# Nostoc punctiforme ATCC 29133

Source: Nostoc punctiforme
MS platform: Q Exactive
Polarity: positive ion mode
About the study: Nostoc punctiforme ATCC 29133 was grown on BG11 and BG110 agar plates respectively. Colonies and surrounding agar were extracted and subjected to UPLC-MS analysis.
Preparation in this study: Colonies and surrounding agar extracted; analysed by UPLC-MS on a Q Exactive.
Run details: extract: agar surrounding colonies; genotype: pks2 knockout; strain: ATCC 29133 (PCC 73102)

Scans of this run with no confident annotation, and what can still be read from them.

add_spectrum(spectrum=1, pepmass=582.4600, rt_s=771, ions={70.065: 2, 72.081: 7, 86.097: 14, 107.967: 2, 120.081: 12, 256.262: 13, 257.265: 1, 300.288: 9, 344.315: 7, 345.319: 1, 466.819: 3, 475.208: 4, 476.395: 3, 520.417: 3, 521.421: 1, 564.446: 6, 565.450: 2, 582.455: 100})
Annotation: By mass alone: 120.081 C8H10N+, 86.097 C5H12N+, 72.081 C4H10N+, 70.065 C4H8N+. Commonly read as 120.081 (phenylalanine immonium), 86.097 (leucine or isoleucine immonium), 70.065 (proline immonium), though other structures fit.

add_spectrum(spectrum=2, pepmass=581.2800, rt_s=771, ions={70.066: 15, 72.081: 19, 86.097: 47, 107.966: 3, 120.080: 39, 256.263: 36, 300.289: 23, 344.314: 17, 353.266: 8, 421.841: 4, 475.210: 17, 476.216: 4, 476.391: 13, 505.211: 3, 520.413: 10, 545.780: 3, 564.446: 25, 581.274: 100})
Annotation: By mass alone: 120.080 C8H10N+, 86.097 C5H12N+, 72.081 C4H10N+, 70.066 C4H8N+. Commonly read as 120.080 (phenylalanine immonium), 86.097 (leucine or isoleucine immonium), 70.066 (proline immonium), though other structures fit.

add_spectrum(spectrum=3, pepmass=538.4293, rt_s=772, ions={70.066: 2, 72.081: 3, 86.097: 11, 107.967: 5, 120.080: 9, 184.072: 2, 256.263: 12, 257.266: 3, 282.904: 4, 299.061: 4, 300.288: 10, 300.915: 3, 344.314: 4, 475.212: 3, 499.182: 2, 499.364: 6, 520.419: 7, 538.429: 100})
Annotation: By mass alone: 120.080 C8H10N+, 86.097 C5H12N+, 72.081 C4H10N+, 70.066 C4H8N+. Commonly read as 120.080 (phenylalanine immonium), though other structures fit.

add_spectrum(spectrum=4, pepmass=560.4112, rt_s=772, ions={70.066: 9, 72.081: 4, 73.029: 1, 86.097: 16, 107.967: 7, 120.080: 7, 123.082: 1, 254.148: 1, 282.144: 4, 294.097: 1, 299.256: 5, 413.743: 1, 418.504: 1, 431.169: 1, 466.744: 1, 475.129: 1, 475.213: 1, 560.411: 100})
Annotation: By mass alone: 86.097 C5H12N+, 72.081 C4H10N+, 70.066 C4H8N+. Commonly read as 86.097 (leucine or isoleucine immonium), 70.066 (proline immonium), though other structures fit.

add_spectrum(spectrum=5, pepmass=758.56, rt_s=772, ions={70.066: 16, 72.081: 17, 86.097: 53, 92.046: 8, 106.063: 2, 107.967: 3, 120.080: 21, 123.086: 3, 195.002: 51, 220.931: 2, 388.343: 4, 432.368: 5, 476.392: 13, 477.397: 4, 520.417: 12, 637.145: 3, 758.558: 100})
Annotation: By mass alone: 120.080 C8H10N+, 86.097 C5H12N+, 72.081 C4H10N+, 70.066 C4H8N+. Commonly read as 120.080 (phenylalanine immonium), 86.097 (leucine or isoleucine immonium), 70.066 (proline immonium), though other structures fit.

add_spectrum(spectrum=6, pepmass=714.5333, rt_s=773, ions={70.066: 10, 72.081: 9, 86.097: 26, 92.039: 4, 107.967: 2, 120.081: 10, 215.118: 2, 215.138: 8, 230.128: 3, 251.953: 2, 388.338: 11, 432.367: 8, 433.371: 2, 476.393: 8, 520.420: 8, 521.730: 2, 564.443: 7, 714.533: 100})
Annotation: By mass alone: 120.081 C8H10N+, 86.097 C5H12N+, 72.081 C4H10N+, 70.066 C4H8N+. Commonly read as 120.081 (phenylalanine immonium), 86.097 (leucine or isoleucine immonium), 70.066 (proline immonium), though other structures fit.

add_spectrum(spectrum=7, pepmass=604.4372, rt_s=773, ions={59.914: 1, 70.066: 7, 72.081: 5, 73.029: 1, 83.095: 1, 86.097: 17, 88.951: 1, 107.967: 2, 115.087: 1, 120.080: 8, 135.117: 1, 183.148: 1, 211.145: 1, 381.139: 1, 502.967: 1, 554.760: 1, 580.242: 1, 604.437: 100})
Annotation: By mass alone: 135.117 C10H15+, 120.080 C8H10N+, 115.087 C5H11N2O+, 86.097 C5H12N+, 73.029 C3H5O2+, 72.081 C4H10N+, 70.066 C4H8N+. Commonly read as 120.080 (phenylalanine immonium), 86.097 (leucine or isoleucine immonium), 70.066 (proline immonium), though other structures fit.

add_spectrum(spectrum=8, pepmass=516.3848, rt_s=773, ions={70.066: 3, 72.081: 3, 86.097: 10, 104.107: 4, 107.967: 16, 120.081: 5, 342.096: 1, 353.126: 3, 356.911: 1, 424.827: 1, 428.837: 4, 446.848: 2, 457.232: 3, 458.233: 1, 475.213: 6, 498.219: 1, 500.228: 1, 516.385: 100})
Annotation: By mass alone: 120.081 C8H10N+, 104.107 C5H14NO+, 86.097 C5H12N+, 72.081 C4H10N+, 70.066 C4H8N+. Commonly read as 120.081 (phenylalanine immonium), 104.107 (choline), 86.097 (leucine or isoleucine immonium), though other structures fit.

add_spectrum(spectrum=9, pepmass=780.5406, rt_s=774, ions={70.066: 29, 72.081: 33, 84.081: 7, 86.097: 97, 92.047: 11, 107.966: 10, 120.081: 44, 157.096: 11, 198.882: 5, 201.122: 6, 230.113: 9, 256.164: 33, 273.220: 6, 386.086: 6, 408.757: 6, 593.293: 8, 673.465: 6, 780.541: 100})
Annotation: By mass alone: 120.081 C8H10N+, 86.097 C5H12N+, 84.081 C5H10N+, 72.081 C4H10N+, 70.066 C4H8N+. Commonly read as 120.081 (phenylalanine immonium), 86.097 (leucine or isoleucine immonium), 70.066 (proline immonium), though other structures fit.

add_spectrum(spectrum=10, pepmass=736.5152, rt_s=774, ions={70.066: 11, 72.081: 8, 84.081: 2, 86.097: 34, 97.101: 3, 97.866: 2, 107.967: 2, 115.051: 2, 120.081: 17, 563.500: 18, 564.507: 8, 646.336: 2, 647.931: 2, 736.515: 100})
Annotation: By mass alone: 120.081 C8H10N+, 115.051 C4H7N2O2+, 97.101 C7H13+, 86.097 C5H12N+, 84.081 C5H10N+, 72.081 C4H10N+, 70.066 C4H8N+. Commonly read as 120.081 (phenylalanine immonium), 86.097 (leucine or isoleucine immonium), 70.066 (proline immonium), though other structures fit.

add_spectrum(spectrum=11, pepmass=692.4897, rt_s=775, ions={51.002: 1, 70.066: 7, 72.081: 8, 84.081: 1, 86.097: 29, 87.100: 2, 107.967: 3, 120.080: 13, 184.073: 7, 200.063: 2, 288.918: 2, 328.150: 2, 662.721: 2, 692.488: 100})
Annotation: By mass alone: 120.080 C8H10N+, 86.097 C5H12N+, 72.081 C4H10N+, 70.066 C4H8N+. Commonly read as 120.080 (phenylalanine immonium), 70.066 (proline immonium), though other structures fit.

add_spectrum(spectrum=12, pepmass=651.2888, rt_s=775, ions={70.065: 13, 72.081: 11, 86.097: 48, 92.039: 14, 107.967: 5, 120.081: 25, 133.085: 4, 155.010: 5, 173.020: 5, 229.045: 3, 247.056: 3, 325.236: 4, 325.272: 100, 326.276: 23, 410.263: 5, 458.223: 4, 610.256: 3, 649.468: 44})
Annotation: By mass alone: 120.081 C8H10N+, 86.097 C5H12N+, 72.081 C4H10N+, 70.065 C4H8N+. Commonly read as 120.081 (phenylalanine immonium), 86.097 (leucine or isoleucine immonium), though other structures fit.

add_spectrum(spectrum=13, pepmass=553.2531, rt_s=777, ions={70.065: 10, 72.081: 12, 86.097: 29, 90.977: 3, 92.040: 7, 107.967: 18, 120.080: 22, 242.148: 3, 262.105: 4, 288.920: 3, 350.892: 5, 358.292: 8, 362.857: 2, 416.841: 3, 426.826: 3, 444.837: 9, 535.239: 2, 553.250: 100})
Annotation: By mass alone: 120.080 C8H10N+, 86.097 C5H12N+, 72.081 C4H10N+, 70.065 C4H8N+. Commonly read as 120.080 (phenylalanine immonium), 86.097 (leucine or isoleucine immonium), 70.065 (proline immonium), though other structures fit.

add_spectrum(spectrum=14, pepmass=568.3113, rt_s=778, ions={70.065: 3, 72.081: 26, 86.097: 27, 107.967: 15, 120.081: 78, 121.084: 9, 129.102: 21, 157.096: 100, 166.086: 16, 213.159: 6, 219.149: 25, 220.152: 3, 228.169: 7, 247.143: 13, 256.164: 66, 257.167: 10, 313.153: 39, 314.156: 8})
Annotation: By mass alone: 120.081 C8H10N+, 86.097 C5H12N+, 72.081 C4H10N+. Commonly read as 120.081 (phenylalanine immonium), 86.097 (leucine or isoleucine immonium), though other structures fit.

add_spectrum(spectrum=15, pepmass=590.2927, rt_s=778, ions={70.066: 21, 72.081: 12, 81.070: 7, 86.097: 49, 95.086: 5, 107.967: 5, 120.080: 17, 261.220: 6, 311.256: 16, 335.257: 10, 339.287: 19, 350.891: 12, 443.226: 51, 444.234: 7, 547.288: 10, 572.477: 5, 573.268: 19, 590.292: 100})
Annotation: By mass alone: 120.080 C8H10N+, 95.086 C7H11+, 86.097 C5H12N+, 81.070 C6H9+, 72.081 C4H10N+, 70.066 C4H8N+. Commonly read as 120.080 (phenylalanine immonium), 86.097 (leucine or isoleucine immonium), 70.066 (proline immonium), though other structures fit.

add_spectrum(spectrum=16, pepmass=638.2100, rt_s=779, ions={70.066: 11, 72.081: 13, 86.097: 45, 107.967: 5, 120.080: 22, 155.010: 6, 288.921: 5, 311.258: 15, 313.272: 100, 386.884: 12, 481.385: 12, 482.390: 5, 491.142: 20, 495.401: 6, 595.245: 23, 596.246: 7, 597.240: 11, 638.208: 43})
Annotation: By mass alone: 120.080 C8H10N+, 86.097 C5H12N+, 72.081 C4H10N+, 70.066 C4H8N+. Commonly read as 120.080 (phenylalanine immonium), 86.097 (leucine or isoleucine immonium), though other structures fit.

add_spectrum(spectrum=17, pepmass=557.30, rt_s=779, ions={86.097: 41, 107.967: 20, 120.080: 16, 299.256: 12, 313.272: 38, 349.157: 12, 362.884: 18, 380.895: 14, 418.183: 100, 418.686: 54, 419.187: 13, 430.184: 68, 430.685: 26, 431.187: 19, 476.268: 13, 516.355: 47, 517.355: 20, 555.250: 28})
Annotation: By mass alone: 120.080 C8H10N+, 86.097 C5H12N+. Commonly read as 120.080 (phenylalanine immonium), 86.097 (leucine or isoleucine immonium), though other structures fit.

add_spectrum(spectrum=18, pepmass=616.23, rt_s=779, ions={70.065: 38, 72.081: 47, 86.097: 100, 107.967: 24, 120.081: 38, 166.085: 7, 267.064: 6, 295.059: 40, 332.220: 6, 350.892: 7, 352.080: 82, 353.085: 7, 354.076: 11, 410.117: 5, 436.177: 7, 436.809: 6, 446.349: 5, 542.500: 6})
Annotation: By mass alone: 120.081 C8H10N+, 86.097 C5H12N+, 72.081 C4H10N+, 70.065 C4H8N+. Commonly read as 120.081 (phenylalanine immonium), 86.097 (leucine or isoleucine immonium), 70.065 (proline immonium), though other structures fit.

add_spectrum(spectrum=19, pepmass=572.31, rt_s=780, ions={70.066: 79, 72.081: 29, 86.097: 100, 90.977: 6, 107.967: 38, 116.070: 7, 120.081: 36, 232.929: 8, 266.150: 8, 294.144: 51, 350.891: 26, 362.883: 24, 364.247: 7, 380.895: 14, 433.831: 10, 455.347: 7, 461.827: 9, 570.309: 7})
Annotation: By mass alone: 120.081 C8H10N+, 116.070 C5H10NO2+, 86.097 C5H12N+, 72.081 C4H10N+, 70.066 C4H8N+. Commonly read as 120.081 (phenylalanine immonium), 86.097 (leucine or isoleucine immonium), 70.066 (proline immonium), though other structures fit.

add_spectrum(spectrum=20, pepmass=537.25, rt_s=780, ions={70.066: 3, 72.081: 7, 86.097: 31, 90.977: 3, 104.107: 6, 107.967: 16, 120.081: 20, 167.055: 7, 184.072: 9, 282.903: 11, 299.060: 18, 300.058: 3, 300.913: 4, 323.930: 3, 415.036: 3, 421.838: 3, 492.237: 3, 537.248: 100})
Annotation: By mass alone: 120.081 C8H10N+, 104.107 C5H14NO+, 86.097 C5H12N+, 72.081 C4H10N+, 70.066 C4H8N+. Commonly read as 120.081 (phenylalanine immonium), 104.107 (choline), though other structures fit.

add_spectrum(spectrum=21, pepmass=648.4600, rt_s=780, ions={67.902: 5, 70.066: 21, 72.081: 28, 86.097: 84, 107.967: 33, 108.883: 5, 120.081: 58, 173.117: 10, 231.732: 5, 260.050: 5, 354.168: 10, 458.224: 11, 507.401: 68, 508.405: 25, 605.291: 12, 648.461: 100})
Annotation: By mass alone: 120.081 C8H10N+, 86.097 C5H12N+, 72.081 C4H10N+, 70.066 C4H8N+. Commonly read as 120.081 (phenylalanine immonium), 86.097 (leucine or isoleucine immonium), 70.066 (proline immonium), though other structures fit.

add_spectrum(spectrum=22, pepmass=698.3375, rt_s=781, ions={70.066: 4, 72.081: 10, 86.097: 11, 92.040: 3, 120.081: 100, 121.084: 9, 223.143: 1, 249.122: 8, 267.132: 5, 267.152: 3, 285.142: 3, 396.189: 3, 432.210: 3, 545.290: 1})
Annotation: By mass alone: 120.081 C8H10N+, 86.097 C5H12N+, 72.081 C4H10N+. Commonly read as 120.081 (phenylalanine immonium), though other structures fit.

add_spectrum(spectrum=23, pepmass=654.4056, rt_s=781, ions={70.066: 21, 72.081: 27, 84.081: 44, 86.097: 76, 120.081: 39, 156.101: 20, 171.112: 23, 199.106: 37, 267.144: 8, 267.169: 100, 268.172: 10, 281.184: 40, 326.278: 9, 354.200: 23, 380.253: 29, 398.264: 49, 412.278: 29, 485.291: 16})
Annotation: By mass alone: 120.081 C8H10N+, 86.097 C5H12N+, 84.081 C5H10N+, 72.081 C4H10N+, 70.066 C4H8N+. Commonly read as 120.081 (phenylalanine immonium), 86.097 (leucine or isoleucine immonium), 84.081 (lysine or pipecolate immonium), though other structures fit.

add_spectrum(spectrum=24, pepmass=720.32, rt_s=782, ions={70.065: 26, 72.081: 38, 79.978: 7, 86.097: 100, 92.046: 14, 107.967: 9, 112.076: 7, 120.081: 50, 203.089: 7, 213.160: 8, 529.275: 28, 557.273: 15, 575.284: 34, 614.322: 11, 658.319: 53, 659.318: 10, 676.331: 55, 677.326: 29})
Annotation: By mass alone: 120.081 C8H10N+, 112.076 C6H10NO+, 86.097 C5H12N+, 72.081 C4H10N+, 70.065 C4H8N+. Commonly read as 120.081 (phenylalanine immonium), 86.097 (leucine or isoleucine immonium), 70.065 (proline immonium), though other structures fit.

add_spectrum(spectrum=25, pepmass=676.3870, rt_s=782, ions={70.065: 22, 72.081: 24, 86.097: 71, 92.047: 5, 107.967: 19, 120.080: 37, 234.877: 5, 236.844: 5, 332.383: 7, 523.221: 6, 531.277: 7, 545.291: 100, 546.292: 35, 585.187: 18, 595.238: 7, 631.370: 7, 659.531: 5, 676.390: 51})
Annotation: By mass alone: 86.097 C5H12N+, 72.081 C4H10N+, 70.065 C4H8N+. Commonly read as 86.097 (leucine or isoleucine immonium), 70.065 (proline immonium), though other structures fit.
